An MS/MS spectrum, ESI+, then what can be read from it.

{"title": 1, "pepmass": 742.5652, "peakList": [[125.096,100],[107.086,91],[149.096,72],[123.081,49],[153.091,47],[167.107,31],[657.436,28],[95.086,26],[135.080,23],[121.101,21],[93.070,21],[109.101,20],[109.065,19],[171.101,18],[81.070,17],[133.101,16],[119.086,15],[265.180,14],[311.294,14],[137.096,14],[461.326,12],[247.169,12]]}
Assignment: Low-mass fragments fit 149.096 C10H13O+, 137.096 C9H13O+, 135.080 C9H11O+, 133.101 C10H13+, 125.096 C8H13O+, 123.081 C8H11O+, 121.101 C9H13+, 119.086 C9H11+, 109.101 C8H13+, 109.065 C7H9O+, 107.086 C8H11+, 95.086 C7H11+, 93.070 C7H9+, 81.070 C6H9+. Ranked ion formulas (unconfirmed): C42H80NO7S+, score 0.10. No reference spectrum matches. Observed at 921 s.

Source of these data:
Mass spectrometer: Q Exactive
Run type: medium control
Extract: methanol
Study: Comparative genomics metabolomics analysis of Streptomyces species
